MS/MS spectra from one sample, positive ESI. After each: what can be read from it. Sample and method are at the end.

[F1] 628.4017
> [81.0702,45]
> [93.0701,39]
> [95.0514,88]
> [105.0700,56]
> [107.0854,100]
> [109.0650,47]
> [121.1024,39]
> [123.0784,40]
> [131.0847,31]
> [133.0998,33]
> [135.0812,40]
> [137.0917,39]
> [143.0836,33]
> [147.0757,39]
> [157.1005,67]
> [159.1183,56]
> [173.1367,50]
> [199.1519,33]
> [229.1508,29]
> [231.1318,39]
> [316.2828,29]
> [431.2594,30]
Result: Ion formula probably C33H58NO10+. RT = 4.2 min

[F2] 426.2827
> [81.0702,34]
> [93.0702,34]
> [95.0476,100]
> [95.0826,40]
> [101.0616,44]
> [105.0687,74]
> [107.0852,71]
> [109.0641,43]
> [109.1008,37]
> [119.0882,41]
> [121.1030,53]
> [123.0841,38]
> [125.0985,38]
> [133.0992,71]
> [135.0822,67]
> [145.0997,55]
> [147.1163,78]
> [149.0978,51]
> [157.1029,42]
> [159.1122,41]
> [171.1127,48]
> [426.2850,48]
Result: Ion formula probably C23H40NO6+. Some main peaks are unassigned, so the spectrum may be mixed. RT = 4.4 min

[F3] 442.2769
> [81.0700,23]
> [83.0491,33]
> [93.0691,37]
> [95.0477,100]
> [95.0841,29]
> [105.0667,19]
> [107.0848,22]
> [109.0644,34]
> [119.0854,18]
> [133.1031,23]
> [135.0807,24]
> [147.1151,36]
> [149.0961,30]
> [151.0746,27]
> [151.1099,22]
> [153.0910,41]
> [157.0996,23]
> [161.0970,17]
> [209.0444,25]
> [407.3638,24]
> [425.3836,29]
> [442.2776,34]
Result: Ion formula C23H40NO7+; adduct and structure open. RT = 4.4 min

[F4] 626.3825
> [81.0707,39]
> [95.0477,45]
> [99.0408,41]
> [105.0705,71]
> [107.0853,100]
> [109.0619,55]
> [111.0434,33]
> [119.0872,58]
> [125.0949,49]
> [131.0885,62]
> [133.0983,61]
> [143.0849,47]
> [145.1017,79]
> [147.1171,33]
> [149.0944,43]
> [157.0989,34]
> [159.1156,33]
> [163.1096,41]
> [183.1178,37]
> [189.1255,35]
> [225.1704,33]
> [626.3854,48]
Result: Small ions: 143.0849 C11H11+, 107.0853 C8H11+, 105.0705 C8H9+. No formula scored well. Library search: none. RT = 4.4 min

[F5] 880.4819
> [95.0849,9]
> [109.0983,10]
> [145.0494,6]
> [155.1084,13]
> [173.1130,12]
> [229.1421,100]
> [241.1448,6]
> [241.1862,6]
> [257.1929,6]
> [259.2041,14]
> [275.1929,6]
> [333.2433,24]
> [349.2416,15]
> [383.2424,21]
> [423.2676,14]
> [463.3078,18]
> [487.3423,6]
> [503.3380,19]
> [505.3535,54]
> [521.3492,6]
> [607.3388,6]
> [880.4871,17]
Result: Small ions: 95.0849 C7H11+. No formula scored well. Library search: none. RT = 4.4 min

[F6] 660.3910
> [81.0701,2]
> [105.0326,2]
> [107.0844,2]
> [135.1171,2]
> [145.0992,1]
> [149.1316,8] C11H17+
> [159.1177,4]
> [177.1304,2]
> [195.1394,5]
> [223.1464,2]
> [229.1456,2]
> [251.1781,3]
> [263.1796,4] C20H23+
> [269.1743,78] C15H25O4+
> [270.1783,6]
> [281.1898,27] C20H25O+
> [282.1920,3]
> [299.2013,4]
> [341.2092,14] C22H29O3+
> [342.2146,2]
> [463.3038,100] C27H43O6+
> [464.3076,17]
Result: C33H58NO12+; most likely C33H54O12 as [M+NH4]+. No structure assigned. Estimated probability 0.79. RT = 4.5 min

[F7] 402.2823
> [93.0712,9]
> [105.0708,14]
> [119.0842,15]
> [121.0995,12]
> [131.0845,10] C10H11+
> [133.1024,20]
> [135.1156,13]
> [147.1152,17]
> [149.1323,19] C11H17+
> [159.1169,14]
> [161.1300,10]
> [173.1326,11] C13H17+
> [229.1431,18] C12H21O4+
> [241.1948,15] C18H25+
> [253.1964,12]
> [259.2046,64] C18H27O+
> [260.2075,10]
> [269.1748,55] C15H25O4+
> [275.2011,30] C18H27O2+
> [281.1922,11]
> [351.2529,100]
> [352.2561,14]
Result: C21H40NO6+; most likely C21H36O6 as [M+NH4]+. No structure assigned. Estimated probability 0.96. RT = 4.5 min

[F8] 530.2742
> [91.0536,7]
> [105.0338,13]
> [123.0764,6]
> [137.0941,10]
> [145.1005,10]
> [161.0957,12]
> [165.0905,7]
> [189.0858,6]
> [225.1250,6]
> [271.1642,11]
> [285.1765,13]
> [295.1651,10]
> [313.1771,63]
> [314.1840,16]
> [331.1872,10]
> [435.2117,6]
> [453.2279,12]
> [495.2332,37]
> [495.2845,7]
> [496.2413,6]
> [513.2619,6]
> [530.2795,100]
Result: Small ions: 91.0536 C7H7+. No formula scored well. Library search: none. RT = 4.5 min

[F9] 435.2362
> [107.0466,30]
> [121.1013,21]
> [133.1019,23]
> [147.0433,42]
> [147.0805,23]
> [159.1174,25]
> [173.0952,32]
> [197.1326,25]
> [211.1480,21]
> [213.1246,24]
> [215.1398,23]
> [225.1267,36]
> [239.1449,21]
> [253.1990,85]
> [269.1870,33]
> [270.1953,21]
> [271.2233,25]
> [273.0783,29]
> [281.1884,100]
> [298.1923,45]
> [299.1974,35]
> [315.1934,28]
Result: Ion formula probably C24H35O7+. RT = 4.6 min

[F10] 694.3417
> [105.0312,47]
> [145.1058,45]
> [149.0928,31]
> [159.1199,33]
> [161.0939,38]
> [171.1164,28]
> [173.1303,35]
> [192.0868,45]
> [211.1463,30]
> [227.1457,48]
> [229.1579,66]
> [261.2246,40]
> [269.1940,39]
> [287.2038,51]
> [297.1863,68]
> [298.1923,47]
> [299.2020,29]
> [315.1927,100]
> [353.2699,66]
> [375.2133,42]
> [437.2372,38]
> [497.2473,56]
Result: Small ions: 171.1164 C13H15+. No formula scored well. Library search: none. RT = 4.6 min

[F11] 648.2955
> [105.0326,81] C7H5O+
> [135.0821,21]
> [143.0804,19]
> [145.0951,20]
> [157.0990,26]
> [161.0960,25] C11H13O+
> [171.1166,42] C13H15+
> [177.0880,21]
> [179.1057,30] C11H15O2+
> [193.0952,17]
> [199.1124,48] C14H15O+
> [207.1147,18]
> [217.1229,100] C14H17O2+
> [227.1068,18] C15H15O2+
> [229.1257,18]
> [267.1742,30] C19H23O+
> [277.1575,28] C20H21O+
> [295.1725,42] C13H27O7+
> [313.1761,37]
> [329.1795,44] C13H29O9+
> [511.2194,17] C28H33NO8+•
> [571.2479,60]
Result: C33H46NO12+; most likely C33H42O12 as [M+NH4]+. No structure assigned. Estimated probability 0.87. RT = 4.6 min

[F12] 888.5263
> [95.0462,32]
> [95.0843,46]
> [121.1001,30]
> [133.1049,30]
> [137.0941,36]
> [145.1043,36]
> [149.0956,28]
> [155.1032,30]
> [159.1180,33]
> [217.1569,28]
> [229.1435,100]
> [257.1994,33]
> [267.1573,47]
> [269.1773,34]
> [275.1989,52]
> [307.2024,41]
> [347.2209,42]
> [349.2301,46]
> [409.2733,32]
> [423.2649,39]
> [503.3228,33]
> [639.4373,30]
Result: No formula scored well. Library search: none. RT = 4.6 min

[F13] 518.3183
> [104.1064,20] C5H14NO+
> [105.0713,1]
> [123.0831,2]
> [141.0948,1]
> [161.1341,1]
> [171.1170,1] C13H15+
> [184.0724,28]
> [213.1302,2]
> [243.1689,2]
> [275.1914,1]
> [282.1984,1]
> [283.2146,1]
> [299.2007,1]
> [300.2056,2]
> [301.2117,3]
> [313.1712,2]
> [314.1860,2] C14H30NNaO3P+
> [317.2112,2]
> [318.2161,2] C14H34NNaO3P+
> [483.3130,1]
> [500.3091,3] C24H48NNaO6P+ loss of H2O
> [518.3201,100] C24H50NNaO7P+ precursor
Result: Ion formula probably C24H50NNaO7P+. Estimated probability 0.57. RT = 4.7 min

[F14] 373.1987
> [123.0786,16]
> [137.0590,9] C8H9O2+
> [145.0988,7]
> [149.0969,12]
> [163.1120,7] C11H15O+
> [175.1133,7]
> [189.1273,9] C13H17O+
> [200.1150,7]
> [201.0875,7]
> [207.1203,8]
> [211.1144,10]
> [217.1172,29]
> [227.1140,7]
> [253.1215,9] C17H17O2+
> [267.1761,22]
> [277.1631,10]
> [295.1675,57] C20H23O2+ loss of C2H6O3
> [296.1700,9]
> [313.1780,100] C20H25O3+ loss of C2H4O2
> [314.1867,13] C20H26O3+•
> [355.1935,9]
> [373.1988,25] C22H29O5+ precursor
Result: Ion formula C22H29O5+; adduct and structure open. This scan alone may not settle the call. Estimated probability 0.92. RT = 4.7 min

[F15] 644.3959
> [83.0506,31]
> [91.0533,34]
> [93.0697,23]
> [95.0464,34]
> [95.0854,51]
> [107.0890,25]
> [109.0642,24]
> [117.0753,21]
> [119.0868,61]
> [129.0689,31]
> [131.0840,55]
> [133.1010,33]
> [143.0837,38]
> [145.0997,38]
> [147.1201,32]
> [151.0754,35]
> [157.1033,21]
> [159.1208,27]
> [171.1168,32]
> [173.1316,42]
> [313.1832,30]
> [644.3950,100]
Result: Small ions: 173.1316 C13H17+, 171.1168 C13H15+, 129.0689 C10H9+, 95.0854 C7H11+, 93.0697 C7H9+, 91.0533 C7H7+. No formula scored well. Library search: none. RT = 4.7 min

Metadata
Source given for the study: eudicotyledons
Instrument: Maxis II q-TOF
Preparation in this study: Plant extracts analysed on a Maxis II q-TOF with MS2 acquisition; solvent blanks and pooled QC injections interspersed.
Title: Various plant parts
Accession: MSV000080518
